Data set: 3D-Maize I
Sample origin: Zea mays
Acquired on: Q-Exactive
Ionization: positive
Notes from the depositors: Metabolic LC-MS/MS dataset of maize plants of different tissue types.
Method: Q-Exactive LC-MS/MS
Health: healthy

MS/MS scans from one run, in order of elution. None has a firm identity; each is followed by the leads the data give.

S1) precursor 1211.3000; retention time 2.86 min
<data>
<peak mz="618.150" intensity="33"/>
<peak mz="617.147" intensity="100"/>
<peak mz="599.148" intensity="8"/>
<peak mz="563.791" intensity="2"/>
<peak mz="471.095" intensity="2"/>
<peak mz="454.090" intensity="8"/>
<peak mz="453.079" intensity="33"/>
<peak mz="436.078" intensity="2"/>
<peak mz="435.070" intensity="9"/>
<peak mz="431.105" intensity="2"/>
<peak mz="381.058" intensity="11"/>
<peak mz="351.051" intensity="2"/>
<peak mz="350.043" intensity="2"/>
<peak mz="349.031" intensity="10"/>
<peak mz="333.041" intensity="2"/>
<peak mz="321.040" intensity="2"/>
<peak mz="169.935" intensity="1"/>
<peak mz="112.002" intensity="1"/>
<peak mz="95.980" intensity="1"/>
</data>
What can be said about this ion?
Ion formula C54H60NaO30+; adduct and structure open. Some main peaks are unassigned, so the spectrum may be mixed.

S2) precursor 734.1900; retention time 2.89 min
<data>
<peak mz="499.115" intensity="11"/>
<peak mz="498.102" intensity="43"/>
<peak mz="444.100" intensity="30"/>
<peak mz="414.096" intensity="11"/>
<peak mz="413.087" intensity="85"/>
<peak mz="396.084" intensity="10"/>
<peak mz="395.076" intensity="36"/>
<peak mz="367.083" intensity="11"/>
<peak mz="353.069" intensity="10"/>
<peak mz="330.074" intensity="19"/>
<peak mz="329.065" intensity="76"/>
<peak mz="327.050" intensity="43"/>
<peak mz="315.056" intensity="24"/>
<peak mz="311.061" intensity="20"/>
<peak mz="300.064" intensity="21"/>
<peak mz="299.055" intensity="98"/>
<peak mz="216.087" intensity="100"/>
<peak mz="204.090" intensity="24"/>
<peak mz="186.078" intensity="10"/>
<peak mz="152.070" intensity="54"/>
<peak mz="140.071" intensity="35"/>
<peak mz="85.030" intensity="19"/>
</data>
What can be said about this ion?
Small ions: 140.071 C7H10NO2+. Candidate ion formulas, none certain: C37H36NO13S+ (score 0.14, explains 92%).

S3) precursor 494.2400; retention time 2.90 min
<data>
<peak mz="387.060" intensity="3"/>
<peak mz="332.083" intensity="9"/>
<peak mz="331.081" intensity="8"/>
<peak mz="305.061" intensity="5"/>
<peak mz="304.053" intensity="30"/>
<peak mz="303.050" intensity="19"/>
<peak mz="211.173" intensity="5"/>
<peak mz="210.085" intensity="9"/>
<peak mz="209.081" intensity="100" assignment="C11H13O4+"/>
<peak mz="181.089" intensity="27" assignment="C13H11N+•"/>
<peak mz="177.055" intensity="27" assignment="C10H9O3+"/>
<peak mz="153.130" intensity="6"/>
<peak mz="153.091" intensity="12" assignment="C9H13O2+"/>
<peak mz="150.065" intensity="5"/>
<peak mz="149.060" intensity="32" assignment="C9H9O2+"/>
<peak mz="145.051" intensity="5"/>
<peak mz="127.041" intensity="5"/>
<peak mz="125.062" intensity="6"/>
<peak mz="121.065" intensity="11" assignment="C8H9O+"/>
<peak mz="106.043" intensity="5"/>
<peak mz="93.035" intensity="7"/>
<peak mz="85.030" intensity="7"/>
</data>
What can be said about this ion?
Ion formula probably C25H36NO9+. This scan alone may not settle the call. Confidence 0.81.

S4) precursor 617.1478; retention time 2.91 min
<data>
<peak mz="617.148" intensity="100" assignment="precursor"/>
<peak mz="600.139" intensity="6"/>
<peak mz="599.138" intensity="15" assignment="C27H28NaO14+ loss of H2O"/>
<peak mz="497.112" intensity="4"/>
<peak mz="472.101" intensity="4"/>
<peak mz="471.090" intensity="9" assignment="C21H20NaO11+"/>
<peak mz="454.082" intensity="14"/>
<peak mz="453.079" intensity="47" assignment="C21H18NaO10+"/>
<peak mz="436.079" intensity="4"/>
<peak mz="435.068" intensity="18" assignment="C21H16NaO9+"/>
<peak mz="409.059" intensity="3" assignment="C12H18NaO14+"/>
<peak mz="403.040" intensity="2"/>
<peak mz="382.063" intensity="3"/>
<peak mz="381.058" intensity="15" assignment="C18H14NaO8+"/>
<peak mz="379.049" intensity="5" assignment="C11H16NaO13+"/>
<peak mz="351.047" intensity="8" assignment="C17H12NaO7+"/>
<peak mz="349.032" intensity="9" assignment="C17H10NaO7+"/>
<peak mz="333.036" intensity="10" assignment="C17H10NaO6+"/>
<peak mz="322.046" intensity="2"/>
<peak mz="321.037" intensity="8" assignment="C16H10NaO6+"/>
<peak mz="299.059" intensity="3" assignment="C7H16NaO11+"/>
<peak mz="85.029" intensity="6" assignment="C4H5O2+"/>
</data>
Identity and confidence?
Likely 2''-O-rhamnosylisoorietin, CC1OC(OC2C(c3c(O)cc4oc(-c5ccc(O)c(O)c5)cc(=O)c4c3O)OC(CO)C(O)C2O)C(O)C(O)C1O or a close isomer (C27H30O15, [M+Na]+). Confidence 0.85.
Ranked candidates for C27H30O15 [M+Na]+: 2''-O-rhamnosylisoorietin, CC1OC(OC2C(c3c(O)cc4oc(-c5ccc(O)c(O)c5)cc(=O)c4c3O)OC(CO)C(O)C2O)C(O)C(O)C1O 0.33; Orientin 2''-O-rhamnoside, CC1OC(OC2C(c3c(O)cc(O)c4c(=O)cc(-c5ccc(O)c(O)c5)oc34)OC(CO)C(O)C2O)C(O)C(O)C1O 0.04; other 0.63

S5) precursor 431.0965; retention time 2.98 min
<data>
<peak mz="431.097" intensity="24" assignment="precursor"/>
<peak mz="414.090" intensity="13"/>
<peak mz="413.086" intensity="47" assignment="C21H17O9+ loss of H2O"/>
<peak mz="397.091" intensity="16"/>
<peak mz="396.079" intensity="15"/>
<peak mz="395.076" intensity="46" assignment="C21H15O8+ loss of 2 H2O"/>
<peak mz="379.081" intensity="8"/>
<peak mz="369.058" intensity="9"/>
<peak mz="367.081" intensity="30" assignment="C20H15O7+ loss of CH2O2 + H2O"/>
<peak mz="353.065" intensity="19" assignment="C19H13O7+ loss of C2H6O3"/>
<peak mz="339.086" intensity="18" assignment="C19H15O6+ loss of C2H4O4"/>
<peak mz="339.049" intensity="9"/>
<peak mz="330.068" intensity="9"/>
<peak mz="329.065" intensity="45" assignment="C17H13O7+"/>
<peak mz="327.050" intensity="12" assignment="C17H11O7+"/>
<peak mz="325.070" intensity="21"/>
<peak mz="323.055" intensity="13" assignment="C18H11O6+"/>
<peak mz="313.070" intensity="17"/>
<peak mz="311.055" intensity="16" assignment="C17H11O6+"/>
<peak mz="300.059" intensity="24"/>
<peak mz="299.055" intensity="100" assignment="C16H11O6+"/>
<peak mz="287.055" intensity="15" assignment="C15H11O6+"/>
</data>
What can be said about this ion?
C21H19O10+; most likely C21H18O10 as [M+H]+. No structure assigned. Class: Flavonoids. Confidence 0.90.
Ranked candidates for C21H18O10 [M+H]+: Derhamnosylmaysin, CC1OC(c2c(O)cc3oc(-c4ccc(O)c(O)c4)cc(=O)c3c2O)C(O)C(O)C1=O 0.12; other 0.88

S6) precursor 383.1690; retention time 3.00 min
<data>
<peak mz="383.167" intensity="100" assignment="precursor"/>
<peak mz="341.162" intensity="2"/>
<peak mz="338.171" intensity="6"/>
<peak mz="337.162" intensity="27" assignment="C16H26NaO6+ loss of CH2O2"/>
<peak mz="312.384" intensity="1"/>
<peak mz="287.059" intensity="2"/>
<peak mz="203.053" intensity="12" assignment="C6H12NaO6+"/>
<peak mz="202.111" intensity="8"/>
<peak mz="202.043" intensity="5"/>
<peak mz="201.037" intensity="62" assignment="C6H10NaO6+"/>
<peak mz="185.044" intensity="2"/>
<peak mz="147.046" intensity="1"/>
<peak mz="145.052" intensity="3"/>
<peak mz="143.096" intensity="3"/>
<peak mz="123.118" intensity="6"/>
<peak mz="107.087" intensity="2"/>
<peak mz="99.045" intensity="2"/>
<peak mz="95.087" intensity="1"/>
<peak mz="93.071" intensity="2"/>
<peak mz="85.030" intensity="3" assignment="C4H5O2+"/>
<peak mz="84.082" intensity="1"/>
<peak mz="81.071" intensity="5"/>
</data>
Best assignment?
C17H28NaO8+; most likely C17H28O8 as [M+Na]+. No structure assigned. Confidence 0.81.

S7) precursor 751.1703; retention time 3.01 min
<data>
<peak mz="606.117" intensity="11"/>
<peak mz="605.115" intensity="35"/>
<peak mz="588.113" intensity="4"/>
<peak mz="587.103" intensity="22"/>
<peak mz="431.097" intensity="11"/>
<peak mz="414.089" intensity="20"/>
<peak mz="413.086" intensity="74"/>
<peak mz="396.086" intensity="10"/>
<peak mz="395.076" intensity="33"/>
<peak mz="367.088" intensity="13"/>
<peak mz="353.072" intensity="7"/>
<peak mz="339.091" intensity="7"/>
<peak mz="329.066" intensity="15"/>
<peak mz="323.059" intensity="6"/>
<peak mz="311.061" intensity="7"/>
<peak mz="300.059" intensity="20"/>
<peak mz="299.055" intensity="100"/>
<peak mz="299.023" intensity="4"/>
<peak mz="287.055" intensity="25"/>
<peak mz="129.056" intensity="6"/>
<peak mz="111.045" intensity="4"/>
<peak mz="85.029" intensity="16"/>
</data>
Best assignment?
Neutral losses: C6H10O4 to 605.115. Small ions: 129.056 C6H9O3+, 85.029 C4H5O2+.

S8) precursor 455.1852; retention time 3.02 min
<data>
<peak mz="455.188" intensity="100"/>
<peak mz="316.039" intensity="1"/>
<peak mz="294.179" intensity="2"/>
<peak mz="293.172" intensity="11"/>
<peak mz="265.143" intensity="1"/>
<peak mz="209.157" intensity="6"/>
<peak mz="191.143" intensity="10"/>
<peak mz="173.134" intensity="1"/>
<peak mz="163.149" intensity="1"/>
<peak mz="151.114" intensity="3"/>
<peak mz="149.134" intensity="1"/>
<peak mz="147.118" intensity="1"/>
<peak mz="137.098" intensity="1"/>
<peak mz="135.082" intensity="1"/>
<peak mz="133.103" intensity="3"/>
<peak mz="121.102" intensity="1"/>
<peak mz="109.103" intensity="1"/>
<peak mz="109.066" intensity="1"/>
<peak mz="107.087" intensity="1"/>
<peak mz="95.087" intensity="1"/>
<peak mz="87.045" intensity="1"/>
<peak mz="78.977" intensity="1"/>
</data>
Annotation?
Small ions: 163.149 C12H19+, 147.118 C11H15+, 107.087 C8H11+.
